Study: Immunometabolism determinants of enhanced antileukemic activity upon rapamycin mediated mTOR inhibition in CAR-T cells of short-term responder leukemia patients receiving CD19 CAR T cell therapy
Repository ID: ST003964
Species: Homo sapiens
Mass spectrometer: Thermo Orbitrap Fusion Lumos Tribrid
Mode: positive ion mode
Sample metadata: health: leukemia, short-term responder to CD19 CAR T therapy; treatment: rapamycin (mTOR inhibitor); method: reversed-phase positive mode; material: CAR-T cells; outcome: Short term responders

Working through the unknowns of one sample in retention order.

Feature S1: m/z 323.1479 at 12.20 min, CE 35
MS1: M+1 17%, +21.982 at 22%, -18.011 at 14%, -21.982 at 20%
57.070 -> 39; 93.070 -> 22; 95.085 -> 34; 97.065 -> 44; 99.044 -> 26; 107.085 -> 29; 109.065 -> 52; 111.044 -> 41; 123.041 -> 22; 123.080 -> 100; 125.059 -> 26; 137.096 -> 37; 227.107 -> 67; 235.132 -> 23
Fragments with one fitting formula: 123.080 C8H11O+, 109.065 C7H9O+, 97.065 C6H9O+.

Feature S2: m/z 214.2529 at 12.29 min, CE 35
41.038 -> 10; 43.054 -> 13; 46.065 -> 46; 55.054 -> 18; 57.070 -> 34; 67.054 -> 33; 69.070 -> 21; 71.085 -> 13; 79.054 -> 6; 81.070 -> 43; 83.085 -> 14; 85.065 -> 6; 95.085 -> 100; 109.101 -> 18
Main product ions: 69.070 C5H9+, 57.070 C4H9+, 55.054 C4H7+, 46.065 C2H8N+. Likely formula C14H31N ([M+H]+, ion C14H32N+). The spectrum may be mixed.

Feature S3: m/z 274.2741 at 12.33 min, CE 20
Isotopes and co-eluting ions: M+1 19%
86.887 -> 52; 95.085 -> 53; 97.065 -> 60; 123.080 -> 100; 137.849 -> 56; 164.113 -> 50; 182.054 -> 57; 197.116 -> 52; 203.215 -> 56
Ion formula C16H36NO2+; adduct and structure open. This scan alone may not settle the call. Some main peaks are unassigned, so the spectrum may be mixed.

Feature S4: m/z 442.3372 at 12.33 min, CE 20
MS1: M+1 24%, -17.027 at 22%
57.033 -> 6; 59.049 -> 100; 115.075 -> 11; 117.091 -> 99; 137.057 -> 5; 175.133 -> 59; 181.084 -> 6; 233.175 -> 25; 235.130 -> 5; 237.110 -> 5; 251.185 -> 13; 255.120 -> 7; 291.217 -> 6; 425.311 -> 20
Mass differences fit NH3 to 425.311. Assigned ions: 233.175 C12H25O4+, 175.133 C9H19O3+, 117.091 C6H13O2+, 59.049 C3H7O+. Likely PPG (7), CC(O)COC(C)COC(C)COC(C)COC(C)COC(C)COC(C)CO (C21H44O8, [M+NH4]+). Estimated probability 0.84.
Ranked candidates for C21H44O8 [M+NH4]+: PPG (7), CC(O)COC(C)COC(C)COC(C)COC(C)COC(C)COC(C)CO, p=0.84; CC(O)COCC(C)OCC(C)OCC(C)OCC(C)OCC(C)OCC(C)O, p=0.03; none of these, p=0.13

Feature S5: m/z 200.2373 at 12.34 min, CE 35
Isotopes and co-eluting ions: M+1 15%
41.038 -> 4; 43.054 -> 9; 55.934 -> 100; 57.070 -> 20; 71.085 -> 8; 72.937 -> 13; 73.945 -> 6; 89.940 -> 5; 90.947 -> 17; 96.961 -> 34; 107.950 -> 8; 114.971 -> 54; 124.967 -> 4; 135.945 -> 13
Reads as inorganic or metal-containing ion. Estimated probability 0.80.

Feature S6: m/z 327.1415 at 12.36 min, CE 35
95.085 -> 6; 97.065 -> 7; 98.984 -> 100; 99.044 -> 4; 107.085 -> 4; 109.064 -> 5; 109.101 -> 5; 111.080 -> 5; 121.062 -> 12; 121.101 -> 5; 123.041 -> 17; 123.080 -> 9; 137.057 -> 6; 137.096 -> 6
Likely formula C14H24O7 ([M+Na]+, ion C14H24NaO7+). This scan alone may not settle the call. Estimated probability 0.73. The spectrum may be mixed.

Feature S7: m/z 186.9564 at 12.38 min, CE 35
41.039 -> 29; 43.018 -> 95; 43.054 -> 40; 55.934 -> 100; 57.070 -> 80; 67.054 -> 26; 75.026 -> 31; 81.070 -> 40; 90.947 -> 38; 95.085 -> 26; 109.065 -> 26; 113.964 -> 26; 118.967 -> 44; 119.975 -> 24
Reads as iron adduct ion (FeC4H5NO4+). Estimated probability 0.92.

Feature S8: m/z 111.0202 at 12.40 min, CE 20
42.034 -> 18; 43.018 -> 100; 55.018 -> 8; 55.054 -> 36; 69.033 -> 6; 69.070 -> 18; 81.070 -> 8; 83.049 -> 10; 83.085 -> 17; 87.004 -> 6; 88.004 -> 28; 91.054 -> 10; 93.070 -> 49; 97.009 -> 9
Fragments with one fitting formula: 55.018 C3H3O+, 43.018 C2H3O+.

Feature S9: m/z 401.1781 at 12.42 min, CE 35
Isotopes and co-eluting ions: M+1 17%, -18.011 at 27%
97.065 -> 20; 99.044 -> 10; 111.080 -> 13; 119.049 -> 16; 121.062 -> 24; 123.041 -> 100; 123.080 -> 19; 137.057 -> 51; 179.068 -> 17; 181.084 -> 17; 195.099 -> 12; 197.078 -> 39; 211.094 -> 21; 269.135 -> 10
Mass differences fit C5H8O4 to 269.135. Assigned ions: 197.078 C8H14NaO4+, 137.057 C6H10NaO2+, 123.041 C5H8NaO2+, 121.062 C6H10NaO+. Ion formula probably C17H30NaO9+. Estimated probability 0.59.

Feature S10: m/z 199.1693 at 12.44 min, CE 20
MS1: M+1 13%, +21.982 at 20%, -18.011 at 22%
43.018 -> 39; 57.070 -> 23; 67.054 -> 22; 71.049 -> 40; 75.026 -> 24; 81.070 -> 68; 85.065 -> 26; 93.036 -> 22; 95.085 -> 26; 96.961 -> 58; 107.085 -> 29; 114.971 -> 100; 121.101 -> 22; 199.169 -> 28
Peaks explained: 107.085 C8H11+, 81.070 C6H9+, 71.049 C4H7O+, 43.018 C2H3O+. Likely formula C12H22O2 ([M+H]+, ion C12H23O2+). Estimated probability 0.99.

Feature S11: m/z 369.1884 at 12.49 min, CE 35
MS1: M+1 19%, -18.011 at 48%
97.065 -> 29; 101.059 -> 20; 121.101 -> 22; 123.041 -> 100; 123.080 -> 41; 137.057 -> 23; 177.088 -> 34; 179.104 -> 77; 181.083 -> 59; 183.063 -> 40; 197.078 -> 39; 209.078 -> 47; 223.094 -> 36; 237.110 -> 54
Likely formula C17H30O7 ([M+Na]+, ion C17H30NaO7+). Estimated probability 0.89.

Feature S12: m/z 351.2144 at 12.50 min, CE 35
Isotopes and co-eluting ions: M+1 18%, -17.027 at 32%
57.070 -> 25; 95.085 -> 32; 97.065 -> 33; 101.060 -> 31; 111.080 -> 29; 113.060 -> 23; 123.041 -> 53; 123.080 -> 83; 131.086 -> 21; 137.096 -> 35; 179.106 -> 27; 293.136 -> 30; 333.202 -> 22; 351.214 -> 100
Mass differences fit H2O to 333.202. Ion formula probably C18H32NaO5+. The call may need more than this one scan. Estimated probability 0.72.

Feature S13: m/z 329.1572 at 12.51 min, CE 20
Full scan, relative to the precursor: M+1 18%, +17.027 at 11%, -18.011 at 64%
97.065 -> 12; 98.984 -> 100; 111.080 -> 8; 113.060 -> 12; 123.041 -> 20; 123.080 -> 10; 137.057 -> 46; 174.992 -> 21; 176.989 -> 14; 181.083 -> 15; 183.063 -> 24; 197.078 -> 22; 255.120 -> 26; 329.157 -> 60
Fragments with one fitting formula: 123.080 C8H11O+, 113.060 C6H9O2+, 97.065 C6H9O+. Candidate ion formulas, none certain: C14H26NaO7+ 0.22.

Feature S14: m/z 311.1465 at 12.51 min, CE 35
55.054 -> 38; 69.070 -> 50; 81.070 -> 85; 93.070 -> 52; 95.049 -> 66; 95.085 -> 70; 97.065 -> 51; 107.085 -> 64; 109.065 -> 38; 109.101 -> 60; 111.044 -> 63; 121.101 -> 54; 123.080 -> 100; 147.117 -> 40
Ion formula probably C14H24NaO6+. The call may need more than this one scan. Estimated probability 0.66. The spectrum may be mixed.

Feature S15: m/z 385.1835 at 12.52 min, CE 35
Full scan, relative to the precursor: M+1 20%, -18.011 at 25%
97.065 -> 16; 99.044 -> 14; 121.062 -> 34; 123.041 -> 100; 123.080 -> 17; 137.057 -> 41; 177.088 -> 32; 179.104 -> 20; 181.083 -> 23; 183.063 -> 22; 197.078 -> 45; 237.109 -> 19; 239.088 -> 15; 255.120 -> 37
Assigned ions: 255.120 C11H20NaO5+, 197.078 C8H14NaO4+, 177.088 C9H14NaO2+, 137.057 C6H10NaO2+, 123.041 C5H8NaO2+, 121.062 C6H10NaO+. Ion formula probably C17H30NaO8+. Estimated probability 0.62.
